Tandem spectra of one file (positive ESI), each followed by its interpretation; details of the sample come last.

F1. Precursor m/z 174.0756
146.060; 100 / 174.075; 61 C7H12NO4+ (precursor) / 96.044; 42 C5H6NO+ (C2H6O3 lost) / 114.055; 42 C5H8NO2+ (C2H4O2 lost) / 132.080; 34 / 84.044; 33 C4H6NO+ (C3H6O3 lost) / 115.039; 30 C5H7O3+ (C2H5NO lost) / 146.096; 29 / 68.049; 26 C4H6N+ / 118.065; 26 / 86.096; 25 C5H12N+ (C2O4 lost) / 85.028; 16 C4H5O2+ (C3H7NO2 lost) / 128.107; 15 / 128.070; 14 C6H10NO2+ (CH2O2 lost) / 55.018; 10 C3H3O+ / 156.065; 10 C7H10NO3+ (H2O lost) / 159.104; 9 / 144.080; 9 / 97.028; 8 C5H5O2+ (C2H7NO2 lost) / 145.088; 8 / 110.060; 8 C6H8NO+ (CH2O2 + H2O lost) / 60.044; 8 C2H6NO+ / 69.033; 8 C4H5O+ / 128.049; 7 / 106.065; 7 / 158.096; 7 / 91.054; 7 / 131.073; 6
Assignment: Composition C7H12NO4+; not identified further. Retention 193 s.

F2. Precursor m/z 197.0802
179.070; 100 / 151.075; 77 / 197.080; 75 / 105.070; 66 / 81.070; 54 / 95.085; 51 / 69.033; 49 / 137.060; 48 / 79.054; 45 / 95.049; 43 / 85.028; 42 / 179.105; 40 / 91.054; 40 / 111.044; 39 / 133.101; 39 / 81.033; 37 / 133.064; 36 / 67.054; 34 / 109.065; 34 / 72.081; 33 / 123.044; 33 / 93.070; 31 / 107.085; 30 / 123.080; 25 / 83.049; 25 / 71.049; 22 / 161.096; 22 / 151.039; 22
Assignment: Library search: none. No formula scored well. Precursor loses H2O to 179.070, CH2O2 to 151.075, C2H4O2 to 137.060, CH2O2 + H2O to 133.064. By mass alone: 151.075 C9H11O2+, 137.060 C8H9O2+, 123.080 C8H11O+, 123.044 C7H7O2+, 111.044 C6H7O2+, 109.065 C7H9O+, 107.085 C8H11+, 105.070 C8H9+, 95.085 C7H11+, 95.049 C6H7O+, 93.070 C7H9+, 91.054 C7H7+, 85.028 C4H5O2+, 83.049 C5H7O+, 81.070 C6H9+, 81.033 C5H5O+, 79.054 C6H7+, 71.049 C4H7O+, 69.033 C4H5O+, 67.054 C5H7+. Possible markers: 91.054 (benzyl or tropylium). Retention 196 s.

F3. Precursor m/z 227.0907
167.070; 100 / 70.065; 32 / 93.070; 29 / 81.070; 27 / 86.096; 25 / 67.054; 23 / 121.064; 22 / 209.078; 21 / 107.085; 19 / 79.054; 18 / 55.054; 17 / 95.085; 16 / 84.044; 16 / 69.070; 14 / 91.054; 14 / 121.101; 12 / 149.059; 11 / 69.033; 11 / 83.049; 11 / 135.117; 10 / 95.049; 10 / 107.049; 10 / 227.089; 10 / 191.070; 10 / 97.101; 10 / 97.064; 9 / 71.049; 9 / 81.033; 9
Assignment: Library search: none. No formula scored well. Precursor loses C2H4O2 to 167.070. By mass alone: 121.101 C9H13+, 121.064 C8H9O+, 107.085 C8H11+, 107.049 C7H7O+, 97.101 C7H13+, 97.064 C6H9O+, 95.085 C7H11+, 95.049 C6H7O+, 93.070 C7H9+, 91.054 C7H7+, 84.044 C4H6NO+, 83.049 C5H7O+, 81.070 C6H9+, 81.033 C5H5O+, 79.054 C6H7+, 71.049 C4H7O+, 70.065 C4H8N+, 69.070 C5H9+, 69.033 C4H5O+, 67.054 C5H7+, 55.054 C4H7+. Possible markers: 84.044 (glutamate or glutamine fragment), 70.065 (proline immonium). Retention 202 s.

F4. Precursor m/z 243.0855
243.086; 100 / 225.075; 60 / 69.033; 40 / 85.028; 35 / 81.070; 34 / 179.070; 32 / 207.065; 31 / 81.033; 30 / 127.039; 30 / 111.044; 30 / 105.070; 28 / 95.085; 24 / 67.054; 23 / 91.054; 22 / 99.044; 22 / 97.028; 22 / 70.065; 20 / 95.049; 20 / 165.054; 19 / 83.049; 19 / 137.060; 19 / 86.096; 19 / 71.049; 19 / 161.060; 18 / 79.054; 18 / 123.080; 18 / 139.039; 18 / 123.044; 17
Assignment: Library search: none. No formula scored well. Precursor loses H2O to 225.075, 2 H2O to 207.065, CH2O2 + H2O to 179.070, C6H10O5 to 81.033. By mass alone: 139.039 C7H7O3+, 137.060 C8H9O2+, 127.039 C6H7O3+, 123.080 C8H11O+, 123.044 C7H7O2+, 111.044 C6H7O2+, 105.070 C8H9+, 99.044 C5H7O2+, 97.028 C5H5O2+, 95.085 C7H11+, 95.049 C6H7O+, 91.054 C7H7+, 85.028 C4H5O2+, 83.049 C5H7O+, 81.070 C6H9+, 81.033 C5H5O+, 79.054 C6H7+, 71.049 C4H7O+, 70.065 C4H8N+, 69.033 C4H5O+, 67.054 C5H7+. Possible markers: 91.054 (benzyl or tropylium), 70.065 (proline immonium). Retention 202 s.

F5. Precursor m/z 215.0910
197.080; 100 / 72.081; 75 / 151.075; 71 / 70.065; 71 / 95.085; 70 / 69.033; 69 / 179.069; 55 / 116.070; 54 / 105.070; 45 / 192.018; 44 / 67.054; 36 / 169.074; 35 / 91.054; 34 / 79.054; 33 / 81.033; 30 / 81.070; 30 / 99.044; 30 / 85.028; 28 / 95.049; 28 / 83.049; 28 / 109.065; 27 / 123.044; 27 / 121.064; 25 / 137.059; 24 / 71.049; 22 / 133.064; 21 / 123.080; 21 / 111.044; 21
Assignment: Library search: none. No formula scored well. Precursor loses H2O to 197.080, 2 H2O to 179.069, CH2O2 + H2O to 151.075, C6H10O4 to 69.033. By mass alone: 151.075 C9H11O2+, 123.080 C8H11O+, 123.044 C7H7O2+, 121.064 C8H9O+, 111.044 C6H7O2+, 109.065 C7H9O+, 105.070 C8H9+, 99.044 C5H7O2+, 95.085 C7H11+, 95.049 C6H7O+, 91.054 C7H7+, 85.028 C4H5O2+, 83.049 C5H7O+, 81.070 C6H9+, 81.033 C5H5O+, 79.054 C6H7+, 72.081 C4H10N+, 71.049 C4H7O+, 70.065 C4H8N+, 69.033 C4H5O+, 67.054 C5H7+. Possible markers: 91.054 (benzyl or tropylium), 70.065 (proline immonium). Retention 204 s.

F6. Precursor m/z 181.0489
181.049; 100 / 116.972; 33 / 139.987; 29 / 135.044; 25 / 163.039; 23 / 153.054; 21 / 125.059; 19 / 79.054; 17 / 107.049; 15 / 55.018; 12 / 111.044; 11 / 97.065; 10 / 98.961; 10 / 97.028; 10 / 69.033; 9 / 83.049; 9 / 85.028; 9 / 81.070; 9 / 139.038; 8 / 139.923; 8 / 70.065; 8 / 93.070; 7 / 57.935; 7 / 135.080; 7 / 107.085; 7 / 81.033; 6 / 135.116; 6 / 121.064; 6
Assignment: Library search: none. No formula scored well. Precursor loses H2O to 163.039, CO to 153.054, CH2O2 to 135.044, C2H2O3 to 107.049. By mass alone: 153.054 C8H9O3+, 139.038 C7H7O3+, 125.059 C7H9O2+, 121.064 C8H9O+, 111.044 C6H7O2+, 107.049 C7H7O+, 97.065 C6H9O+, 97.028 C5H5O2+, 93.070 C7H9+, 85.028 C4H5O2+, 83.049 C5H7O+, 81.070 C6H9+, 81.033 C5H5O+, 79.054 C6H7+, 69.033 C4H5O+, 55.018 C3H3O+. Retention 206 s.

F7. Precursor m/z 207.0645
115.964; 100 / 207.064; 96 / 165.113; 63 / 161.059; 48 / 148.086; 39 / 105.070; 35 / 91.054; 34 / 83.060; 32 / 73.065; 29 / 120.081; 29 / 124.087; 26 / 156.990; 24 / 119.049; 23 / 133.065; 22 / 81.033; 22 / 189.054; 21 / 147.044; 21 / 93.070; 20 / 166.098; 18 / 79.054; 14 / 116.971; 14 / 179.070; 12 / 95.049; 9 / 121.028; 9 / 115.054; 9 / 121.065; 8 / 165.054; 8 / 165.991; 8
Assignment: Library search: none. No formula scored well. Precursor loses H2O to 189.054, CH2O2 to 161.059, C2H4O2 to 147.044, C2H2O3 to 133.065. By mass alone: 124.087 C6H10N3+, 121.065 C8H9O+, 115.054 C9H7+, 105.070 C8H9+, 95.049 C6H7O+, 93.070 C7H9+, 91.054 C7H7+, 83.060 C4H7N2+, 81.033 C5H5O+, 79.054 C6H7+, 73.065 C4H9O+. Possible markers: 91.054 (benzyl or tropylium). Retention 226 s.

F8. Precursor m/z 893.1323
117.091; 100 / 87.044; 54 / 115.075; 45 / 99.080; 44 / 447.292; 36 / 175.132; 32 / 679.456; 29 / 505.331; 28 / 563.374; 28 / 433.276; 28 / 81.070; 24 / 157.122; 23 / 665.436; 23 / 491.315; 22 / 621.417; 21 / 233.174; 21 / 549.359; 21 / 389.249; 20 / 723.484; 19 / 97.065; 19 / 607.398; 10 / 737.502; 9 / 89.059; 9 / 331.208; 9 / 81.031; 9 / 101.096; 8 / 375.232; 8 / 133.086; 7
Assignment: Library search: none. No formula scored well. By mass alone: 157.122 C9H17O2+, 133.086 C6H13O3+, 117.091 C6H13O2+, 115.075 C6H11O2+, 101.096 C6H13O+, 99.080 C6H11O+, 97.065 C6H9O+, 89.059 C4H9O2+, 87.044 C4H7O2+, 81.070 C6H9+. Retention 226 s.

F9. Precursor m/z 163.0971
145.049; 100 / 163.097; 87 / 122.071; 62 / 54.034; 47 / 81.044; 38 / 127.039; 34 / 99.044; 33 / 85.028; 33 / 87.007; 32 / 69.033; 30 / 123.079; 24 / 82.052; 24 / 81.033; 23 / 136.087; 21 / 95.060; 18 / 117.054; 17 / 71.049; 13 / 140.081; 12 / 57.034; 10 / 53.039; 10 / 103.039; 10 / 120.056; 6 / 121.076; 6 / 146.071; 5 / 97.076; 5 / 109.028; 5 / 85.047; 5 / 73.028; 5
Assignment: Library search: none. No formula scored well. Precursor loses HCN to 136.087. By mass alone: 146.071 C8H8N3+, 136.087 C7H10N3+, 122.071 C6H8N3+, 121.076 C7H9N2+, 120.056 C6H6N3+, 117.054 C5H9O3+, 103.039 C4H7O3+, 95.060 C5H7N2+, 81.044 C4H5N2+, 71.049 C4H7O+, 57.034 C3H5O+, 54.034 C3H4N+. Retention 229 s.

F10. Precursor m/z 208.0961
162.054; 100 C9H8NO2+ (C2H6O lost) / 208.095; 24 C11H14NO3+ (precursor) / 84.959; 21 / 150.102; 11 / 165.113; 10 / 70.065; 8 C4H8N+ / 97.076; 7 / 134.059; 6 C8H8NO+ (C3H6O2 lost) / 190.050; 6 / 83.060; 6 / 56.050; 6 C3H6N+ / 166.108; 6 / 162.091; 6 C10H12NO+ (CH2O2 lost) / 124.087; 6 / 112.086; 6 / 190.086; 6 C11H12NO2+ (H2O lost) / 111.091; 5 / 58.065; 5 C3H8N+ / 109.076; 5 / 190.107; 5 / 125.986; 5 / 191.129; 5 / 120.080; 5 C8H10N+ (C3H4O3 lost) / 123.091; 5 / 149.059; 5 C9H9O2+ (C2H5NO lost) / 149.082; 4 / 144.044; 4 C9H6NO+ (C2H8O2 lost) / 82.065; 4 C5H8N+
Assignment: C11H14NO3+; most likely C11H13NO3 as [M+H]+. No structure assigned. Retention 236 s.

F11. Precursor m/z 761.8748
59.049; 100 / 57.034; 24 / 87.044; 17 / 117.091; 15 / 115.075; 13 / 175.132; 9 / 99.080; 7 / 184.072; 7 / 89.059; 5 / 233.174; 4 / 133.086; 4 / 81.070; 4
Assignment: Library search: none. No formula scored well. By mass alone: 117.091 C6H13O2+, 115.075 C6H11O2+, 99.080 C6H11O+, 89.059 C4H9O2+, 87.044 C4H7O2+, 59.049 C3H7O+, 57.034 C3H5O+. Retention 240 s.

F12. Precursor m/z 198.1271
91.054; 100 C7H7+ / 198.127; 13 C14H16N+ (precursor) / 152.070; 8 / 70.065; 7 C4H8N+ / 181.101; 6 C14H13+ (NH3 lost) / 170.081; 5 / 72.081; 4 C4H10N+ / 174.992; 4 / 112.087; 4 / 111.091; 4 / 106.065; 4 / 69.070; 3 / 97.076; 3 / 55.054; 3 / 152.107; 3 / 134.060; 3 / 62.929; 3 / 111.043; 3
Assignment: Composition C14H16N+; not identified further. A better scan would help confirm this. Retention 241 s.

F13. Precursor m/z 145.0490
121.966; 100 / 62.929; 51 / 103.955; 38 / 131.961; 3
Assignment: Best ion formula, uncertain: C6H9O4+. Much of the strong signal is not assigned to this ion. Retention 244 s.

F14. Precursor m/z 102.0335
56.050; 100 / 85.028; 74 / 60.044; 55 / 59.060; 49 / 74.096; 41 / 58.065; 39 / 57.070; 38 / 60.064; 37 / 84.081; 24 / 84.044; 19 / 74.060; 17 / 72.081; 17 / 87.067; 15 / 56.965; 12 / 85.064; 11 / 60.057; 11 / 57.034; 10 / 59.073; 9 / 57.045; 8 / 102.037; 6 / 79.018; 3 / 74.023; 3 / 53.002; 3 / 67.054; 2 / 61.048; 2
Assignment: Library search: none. No formula scored well. Retention 245 s.

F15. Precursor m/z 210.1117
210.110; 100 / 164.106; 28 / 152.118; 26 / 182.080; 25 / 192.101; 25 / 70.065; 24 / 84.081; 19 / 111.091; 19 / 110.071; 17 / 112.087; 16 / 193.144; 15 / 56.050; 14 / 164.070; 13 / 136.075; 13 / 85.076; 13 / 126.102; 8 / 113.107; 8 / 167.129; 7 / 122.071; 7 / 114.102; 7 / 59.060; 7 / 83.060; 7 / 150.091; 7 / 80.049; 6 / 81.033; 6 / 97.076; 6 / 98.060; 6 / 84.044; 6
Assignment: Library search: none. No formula scored well. Precursor loses H2O to 192.101, C2H4 to 182.080, CH2O2 to 164.106, C2H6O to 164.070. By mass alone: 164.106 C10H14NO+, 152.118 C8H14N3+, 150.091 C9H12NO+, 136.075 C8H10NO+, 114.102 C5H12N3+, 98.060 C5H8NO+, 85.076 C4H9N2+, 84.081 C5H10N+, 84.044 C4H6NO+, 81.033 C5H5O+, 80.049 C5H6N+, 70.065 C4H8N+, 59.060 C2H7N2+, 56.050 C3H6N+. Possible markers: 136.075 (tyrosine immonium), 84.081 (lysine or pipecolate immonium), 84.044 (glutamate or glutamine fragment). Retention 249 s.

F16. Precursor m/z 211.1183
70.065; 100 C4H8N+ / 86.096; 75 C5H12N+ / 124.087; 72 C6H10N3+ (C3H5NO2 lost) / 170.096; 57 / 56.049; 47 C3H6N+ / 211.121; 45 / 165.113; 45 C8H13N4+ (CH2O2 lost) / 98.060; 44 C5H8NO+ / 81.070; 37 C6H9+ / 165.054; 29 / 122.071; 28 C6H8N3+ (C3H7NO2 lost) / 110.071; 28 C5H8N3+ / 97.076; 26 C5H9N2+ / 95.085; 16 C7H11+ / 83.060; 16 C4H7N2+ / 81.033; 15 C5H5O+ / 91.054; 15 C7H7+ / 93.070; 15 C7H9+ / 137.046; 15 C5H5N4O+ (C4H10O lost) / 136.086; 14 C7H10N3+ (C2H5NO2 lost) / 112.087; 14 C5H10N3+ (C4H5NO2 lost) / 95.049; 13 C6H7O+ / 67.054; 13 C5H7+ / 98.071; 12 C4H8N3+ / 69.070; 12 C5H9+ / 55.054; 12 C4H7+ / 79.054; 12 C6H7+ / 193.971; 12
Assignment: Best ion formula, uncertain: C9H15N4O2+. Retention 261 s.

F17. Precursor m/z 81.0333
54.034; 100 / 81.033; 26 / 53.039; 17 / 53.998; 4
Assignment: Composition C5H5O+; not identified further. A better scan would help confirm this. Much of the strong signal is not assigned to this ion. Retention 267 s.

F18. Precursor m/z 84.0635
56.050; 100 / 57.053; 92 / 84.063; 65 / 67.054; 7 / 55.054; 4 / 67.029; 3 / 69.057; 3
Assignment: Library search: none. No formula scored well. Precursor loses HCN to 57.053. Retention 268 s.

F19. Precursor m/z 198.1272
91.054; 100 C7H7+ / 198.127; 14 C14H16N+ (precursor) / 174.992; 5 / 181.100; 4 C14H13+ (NH3 lost) / 111.091; 4 / 70.065; 4 C4H8N+ / 68.049; 4 C4H6N+ / 152.070; 4 / 180.101; 4 / 112.087; 3 / 106.065; 3 / 84.081; 3 / 170.080; 3 / 134.060; 3 / 124.075; 3
Assignment: Best ion formula, uncertain: C14H16N+. The call may need more than this one scan. Retention 270 s.

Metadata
Organism: Mus musculus
MS platform: Q Exactive
Sample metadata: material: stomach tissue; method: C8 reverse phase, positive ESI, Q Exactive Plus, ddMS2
Data set: Mice GIMap Stomach Positive
